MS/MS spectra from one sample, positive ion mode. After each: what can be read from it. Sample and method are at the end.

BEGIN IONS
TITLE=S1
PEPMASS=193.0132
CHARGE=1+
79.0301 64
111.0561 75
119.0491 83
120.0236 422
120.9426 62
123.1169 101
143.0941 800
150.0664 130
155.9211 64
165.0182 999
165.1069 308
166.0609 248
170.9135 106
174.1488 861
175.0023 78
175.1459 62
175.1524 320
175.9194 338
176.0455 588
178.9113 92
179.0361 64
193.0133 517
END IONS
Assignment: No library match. No formula scored well. Observed at 27.8 min.

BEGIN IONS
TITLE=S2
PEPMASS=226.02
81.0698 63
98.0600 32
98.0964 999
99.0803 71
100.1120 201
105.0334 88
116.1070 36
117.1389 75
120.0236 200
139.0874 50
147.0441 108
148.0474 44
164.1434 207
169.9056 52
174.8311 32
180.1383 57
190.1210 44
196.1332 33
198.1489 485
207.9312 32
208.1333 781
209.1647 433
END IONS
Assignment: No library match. No formula scored well. Observed at 25.4 min.

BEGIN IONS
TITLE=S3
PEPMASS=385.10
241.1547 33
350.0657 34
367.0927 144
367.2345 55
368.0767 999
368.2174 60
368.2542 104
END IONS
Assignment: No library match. No formula scored well. Observed at 24.8 min.

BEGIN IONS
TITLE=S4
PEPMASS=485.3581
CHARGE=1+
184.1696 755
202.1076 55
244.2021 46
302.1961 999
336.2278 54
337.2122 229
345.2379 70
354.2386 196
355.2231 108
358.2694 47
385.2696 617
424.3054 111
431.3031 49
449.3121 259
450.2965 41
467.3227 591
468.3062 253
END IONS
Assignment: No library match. No formula scored well. Observed at 23.9 min.

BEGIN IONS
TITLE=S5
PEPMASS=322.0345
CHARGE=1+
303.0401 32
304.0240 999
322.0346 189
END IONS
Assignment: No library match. No formula scored well. Observed at 27.2 min.

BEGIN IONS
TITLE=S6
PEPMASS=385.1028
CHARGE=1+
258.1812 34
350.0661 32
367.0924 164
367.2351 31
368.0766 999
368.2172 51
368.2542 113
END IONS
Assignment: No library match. No formula scored well. Observed at 26.7 min.

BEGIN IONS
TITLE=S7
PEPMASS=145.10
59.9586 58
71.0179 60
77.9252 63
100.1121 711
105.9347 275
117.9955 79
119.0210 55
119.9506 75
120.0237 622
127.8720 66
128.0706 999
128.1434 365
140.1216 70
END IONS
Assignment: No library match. No formula scored well. Observed at 25.1 min.

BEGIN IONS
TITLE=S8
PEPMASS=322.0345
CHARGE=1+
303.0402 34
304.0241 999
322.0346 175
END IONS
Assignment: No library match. No formula scored well. Observed at 26.1 min.

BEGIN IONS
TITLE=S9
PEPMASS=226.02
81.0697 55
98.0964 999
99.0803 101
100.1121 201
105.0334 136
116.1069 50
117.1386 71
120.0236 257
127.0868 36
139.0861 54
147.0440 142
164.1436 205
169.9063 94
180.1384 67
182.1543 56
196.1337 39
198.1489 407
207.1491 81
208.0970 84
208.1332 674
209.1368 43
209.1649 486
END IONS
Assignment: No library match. No formula scored well. Observed at 24.2 min.

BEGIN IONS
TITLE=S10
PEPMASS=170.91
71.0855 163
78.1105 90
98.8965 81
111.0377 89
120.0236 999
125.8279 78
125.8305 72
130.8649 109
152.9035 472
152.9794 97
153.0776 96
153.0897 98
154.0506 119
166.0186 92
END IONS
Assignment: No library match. No formula scored well. Observed at 25.2 min.

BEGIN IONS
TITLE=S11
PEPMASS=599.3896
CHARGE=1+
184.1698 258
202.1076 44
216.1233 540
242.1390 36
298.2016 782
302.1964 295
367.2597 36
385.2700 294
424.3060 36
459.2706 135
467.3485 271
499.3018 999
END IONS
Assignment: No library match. No formula scored well. Observed at 28.1 min.

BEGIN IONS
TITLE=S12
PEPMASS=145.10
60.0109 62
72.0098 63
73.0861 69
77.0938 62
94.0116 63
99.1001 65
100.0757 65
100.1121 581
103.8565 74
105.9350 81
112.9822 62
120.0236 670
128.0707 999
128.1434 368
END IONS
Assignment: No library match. No formula scored well. Observed at 25.6 min.

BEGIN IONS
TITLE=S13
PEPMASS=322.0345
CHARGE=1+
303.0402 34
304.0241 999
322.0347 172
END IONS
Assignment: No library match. No formula scored well. Observed at 25.5 min.

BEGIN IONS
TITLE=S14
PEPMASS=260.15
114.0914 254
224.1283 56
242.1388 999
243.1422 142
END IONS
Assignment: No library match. No formula scored well. Observed at 24.3 min.

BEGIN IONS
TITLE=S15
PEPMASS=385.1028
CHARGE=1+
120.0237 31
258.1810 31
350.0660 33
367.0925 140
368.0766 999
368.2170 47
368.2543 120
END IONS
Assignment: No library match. No formula scored well. Observed at 25.3 min.

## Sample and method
Source given for the study: environmental samples
Mass spectrometer: LTQ Orbitrap Velos Pro
Time: day 14
Material: stream water
Health: hydraulic fracturing unimpacted
Setting: East Elk stream
Treatment: DBNPA biocide
Microcosm type: abiotic
Title: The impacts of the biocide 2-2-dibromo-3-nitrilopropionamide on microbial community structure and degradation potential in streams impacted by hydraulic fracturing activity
